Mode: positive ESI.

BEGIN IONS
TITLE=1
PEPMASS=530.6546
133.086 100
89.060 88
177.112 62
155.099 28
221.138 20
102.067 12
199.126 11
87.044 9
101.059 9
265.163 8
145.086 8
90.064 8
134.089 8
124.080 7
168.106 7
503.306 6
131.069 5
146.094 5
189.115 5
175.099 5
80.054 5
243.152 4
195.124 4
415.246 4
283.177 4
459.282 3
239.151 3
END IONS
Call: By mass alone: 145.086 C7H13O3+, 89.060 C4H9O2+, 87.044 C4H7O2+. Possible markers: 89.060 (polyethylene glycol unit). Observed at 3.6 min.

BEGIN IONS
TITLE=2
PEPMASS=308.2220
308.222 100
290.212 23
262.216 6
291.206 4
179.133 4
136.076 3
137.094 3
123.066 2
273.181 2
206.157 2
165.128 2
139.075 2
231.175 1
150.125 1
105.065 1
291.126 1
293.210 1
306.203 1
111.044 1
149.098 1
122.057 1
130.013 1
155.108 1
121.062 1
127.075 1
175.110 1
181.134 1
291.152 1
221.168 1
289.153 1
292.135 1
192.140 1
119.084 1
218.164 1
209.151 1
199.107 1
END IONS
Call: C18H30NO3+; most likely C18H29NO3 as [M+H]+. No structure assigned. Observed at 3.6 min.

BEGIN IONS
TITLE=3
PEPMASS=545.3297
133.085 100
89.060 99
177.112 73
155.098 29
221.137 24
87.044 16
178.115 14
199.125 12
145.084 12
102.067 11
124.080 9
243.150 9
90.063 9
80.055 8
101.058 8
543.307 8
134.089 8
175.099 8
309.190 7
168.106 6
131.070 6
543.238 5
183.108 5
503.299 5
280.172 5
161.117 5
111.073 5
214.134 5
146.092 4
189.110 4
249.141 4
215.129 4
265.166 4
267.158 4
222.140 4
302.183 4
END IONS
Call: By mass alone: 131.070 C6H11O3+, 89.060 C4H9O2+, 87.044 C4H7O2+. Possible markers: 89.060 (polyethylene glycol unit). Observed at 3.6 min.

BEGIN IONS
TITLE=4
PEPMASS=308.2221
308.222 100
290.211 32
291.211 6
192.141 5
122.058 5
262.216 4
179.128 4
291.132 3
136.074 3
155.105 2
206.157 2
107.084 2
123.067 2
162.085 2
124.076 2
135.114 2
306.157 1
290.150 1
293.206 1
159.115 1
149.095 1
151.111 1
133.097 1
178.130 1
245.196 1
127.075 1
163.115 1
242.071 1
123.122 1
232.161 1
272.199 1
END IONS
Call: C18H30NO3+; most likely C18H29NO3 as [M+H]+. No structure assigned. This scan alone may not settle the call. Observed at 3.6 min.
Structure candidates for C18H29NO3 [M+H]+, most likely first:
  O=C(O)CC1(CN2CC3(CCCCC3)CC2=O)CCCCC1 0.39
  something else 0.61
Annotated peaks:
  124.076: C7H10NO+
  136.074: C8H10NO+
  149.095: C10H13O+
  151.111: C10H15O+
  262.216: C17H28NO+ (loss of CH2O2)
  290.211: C18H28NO2+ (loss of H2O)
  308.222: C18H30NO3+ precursor

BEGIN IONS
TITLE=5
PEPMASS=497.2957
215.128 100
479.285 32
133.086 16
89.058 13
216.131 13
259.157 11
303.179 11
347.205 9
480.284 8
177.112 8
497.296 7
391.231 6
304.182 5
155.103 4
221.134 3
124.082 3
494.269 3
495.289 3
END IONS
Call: C23H45O11+; most likely C23H44O11 as [M+H]+. No structure assigned. This scan alone may not settle the call. Observed at 3.6 min.
Structure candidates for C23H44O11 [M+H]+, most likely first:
  O=C(O)CCCCCCCC(=O)OCCOCCOCCOCCOCCOCCOCCO (in silico) 0.14
  something else 0.86
Annotated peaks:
  215.128: C11H19O4+
  303.179: C15H27O6+
  347.205: C17H31O7+
  391.231: C19H35O8+
  479.285: C23H43O10+ (loss of H2O)
  497.296: C23H45O11+ precursor

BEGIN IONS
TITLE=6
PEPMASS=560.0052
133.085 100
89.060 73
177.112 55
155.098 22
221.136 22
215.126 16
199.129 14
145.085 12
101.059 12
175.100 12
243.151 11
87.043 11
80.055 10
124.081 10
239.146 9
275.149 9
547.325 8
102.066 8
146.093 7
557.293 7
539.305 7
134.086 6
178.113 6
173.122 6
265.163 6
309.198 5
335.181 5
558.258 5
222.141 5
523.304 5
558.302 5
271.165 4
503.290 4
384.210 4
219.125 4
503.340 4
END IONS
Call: By mass alone: 145.085 C7H13O3+, 102.066 C3H8N3O+, 101.059 C5H9O2+, 89.060 C4H9O2+. Possible markers: 89.060 (polyethylene glycol unit). Observed at 3.6 min.

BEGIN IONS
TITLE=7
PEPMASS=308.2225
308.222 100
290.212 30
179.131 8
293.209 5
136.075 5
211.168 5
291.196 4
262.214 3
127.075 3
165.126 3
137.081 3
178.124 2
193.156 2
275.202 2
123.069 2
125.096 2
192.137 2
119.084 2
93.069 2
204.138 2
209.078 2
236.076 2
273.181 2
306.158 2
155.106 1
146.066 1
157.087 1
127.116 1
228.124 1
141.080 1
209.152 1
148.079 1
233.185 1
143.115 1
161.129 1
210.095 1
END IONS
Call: Ion formula probably C18H30NO3+. Observed at 3.6 min.

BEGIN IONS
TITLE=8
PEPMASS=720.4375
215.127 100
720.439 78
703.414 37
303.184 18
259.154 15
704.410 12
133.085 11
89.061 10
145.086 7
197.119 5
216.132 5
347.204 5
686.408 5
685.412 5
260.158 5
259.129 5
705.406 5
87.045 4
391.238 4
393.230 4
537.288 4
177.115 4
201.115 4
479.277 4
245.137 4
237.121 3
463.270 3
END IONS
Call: Formula candidates: C36H63N3NaO10+ (score 0.30, explains 78%). Observed at 3.7 min.

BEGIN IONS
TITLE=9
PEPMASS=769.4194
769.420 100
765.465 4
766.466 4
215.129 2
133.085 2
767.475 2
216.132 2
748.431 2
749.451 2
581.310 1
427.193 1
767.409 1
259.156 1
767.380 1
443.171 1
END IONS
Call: Ion formula probably C34H66NaO17+. This ion alone may not settle the call. Observed at 3.7 min.

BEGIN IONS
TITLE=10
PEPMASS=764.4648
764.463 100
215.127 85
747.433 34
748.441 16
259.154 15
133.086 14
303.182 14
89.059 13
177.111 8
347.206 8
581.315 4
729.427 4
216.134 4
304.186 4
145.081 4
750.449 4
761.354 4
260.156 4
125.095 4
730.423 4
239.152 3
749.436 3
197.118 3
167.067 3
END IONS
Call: C34H70NO17+; most likely C34H66O17 as [M+NH4]+. No structure assigned. Observed at 3.7 min.
Annotated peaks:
  89.059: C4H9O2+
  125.095: C8H13O+
  215.127: C11H19O4+
  259.154: C13H23O5+
  303.182: C18H25NO3+•
  347.206: C17H31O7+
  729.427: C34H65O16+ (loss of H2O + NH3)
  730.423: C33H64NO16+ (loss of CH6O)
  747.433: C34H67O17+ (loss of NH3)
  750.449: C33H68NO17+ (loss of CH2)
  764.463: C34H70NO17+ precursor

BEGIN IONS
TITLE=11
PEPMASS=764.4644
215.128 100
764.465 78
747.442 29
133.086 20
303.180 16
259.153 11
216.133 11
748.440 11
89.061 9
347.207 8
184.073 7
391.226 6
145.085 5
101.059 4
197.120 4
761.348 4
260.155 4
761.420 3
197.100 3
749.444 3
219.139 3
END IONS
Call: C34H70NO17+; most likely C34H66O17 as [M+NH4]+. No structure assigned. Observed at 3.7 min.
Annotated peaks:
  101.059: C5H9O2+
  145.085: C7H13O3+
  215.128: C11H19O4+
  259.153: C13H23O5+
  303.180: C15H27O6+
  391.226: C26H31O3+
  764.465: C34H70NO17+ precursor

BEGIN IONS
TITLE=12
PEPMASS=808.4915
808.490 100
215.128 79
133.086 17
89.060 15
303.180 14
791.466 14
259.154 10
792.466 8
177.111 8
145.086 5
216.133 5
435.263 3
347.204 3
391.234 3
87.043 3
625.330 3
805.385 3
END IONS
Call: Ion formula probably C36H74NO18+. Observed at 3.7 min.
Annotated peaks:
  89.060: C4H9O2+
  145.086: C7H13O3+
  215.128: C11H19O4+
  259.154: C13H23O5+
  303.180: C15H27O6+
  808.490: C36H74NO18+ precursor

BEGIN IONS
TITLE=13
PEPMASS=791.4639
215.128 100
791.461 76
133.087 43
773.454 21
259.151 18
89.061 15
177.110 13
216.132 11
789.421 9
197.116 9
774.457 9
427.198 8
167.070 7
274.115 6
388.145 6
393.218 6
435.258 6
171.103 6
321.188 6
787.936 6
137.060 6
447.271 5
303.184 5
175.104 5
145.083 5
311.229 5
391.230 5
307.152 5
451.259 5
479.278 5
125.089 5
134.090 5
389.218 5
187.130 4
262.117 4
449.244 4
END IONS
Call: Losses from the precursor: H2O to 773.454. By mass alone: 167.070 C9H11O3+, 137.060 C8H9O2+. Observed at 3.7 min.

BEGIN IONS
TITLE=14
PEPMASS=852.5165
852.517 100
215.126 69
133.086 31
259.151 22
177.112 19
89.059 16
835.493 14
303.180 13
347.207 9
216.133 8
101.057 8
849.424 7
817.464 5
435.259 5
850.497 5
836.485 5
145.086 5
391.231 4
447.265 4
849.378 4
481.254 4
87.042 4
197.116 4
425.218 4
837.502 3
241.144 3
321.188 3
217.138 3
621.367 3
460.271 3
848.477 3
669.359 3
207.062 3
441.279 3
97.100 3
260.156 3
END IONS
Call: Ion formula probably C38H78NO19+. Observed at 3.7 min.
Structure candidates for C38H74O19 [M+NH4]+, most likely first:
  O=C(O)CCCCCCCC(=O)OCCOCCOCCOCCOCCOCCOCCOCCOCCOCCOCCOCCOCCOCC(O)CO (in silico) 0.16
  something else 0.84
Annotated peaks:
  89.059: C4H9O2+
  97.100: C7H13+
  145.086: C7H13O3+
  215.126: C11H19O4+
  303.180: C15H27O6+
  347.207: C20H29NO4+•
  391.231: C19H35O8+
  425.218: C22H33O8+
  435.259: C21H39O9+
  441.279: C31H37O2+
  621.367: C27H57O15+
  836.485: C37H74NO19+ (loss of CH4)
  852.517: C38H78NO19+ precursor

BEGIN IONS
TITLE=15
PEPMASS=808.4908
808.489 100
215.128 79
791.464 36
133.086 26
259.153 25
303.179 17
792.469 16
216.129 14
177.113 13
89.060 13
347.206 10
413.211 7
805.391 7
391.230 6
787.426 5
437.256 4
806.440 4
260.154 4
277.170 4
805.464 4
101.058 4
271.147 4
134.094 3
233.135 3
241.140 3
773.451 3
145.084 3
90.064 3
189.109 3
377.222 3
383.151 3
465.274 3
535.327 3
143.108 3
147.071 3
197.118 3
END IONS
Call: Ion formula probably C36H74NO18+. Observed at 3.8 min.
Annotated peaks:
  89.060: C4H9O2+
  215.128: C11H19O4+
  259.153: C13H23O5+
  271.147: C21H19+
  303.179: C15H27O6+
  347.206: C17H31O7+
  413.211: C28H29O3+
  773.451: C36H69O17+ (loss of H2O + NH3)
  791.464: C36H71O18+ (loss of NH3)
  808.489: C36H74NO18+ precursor
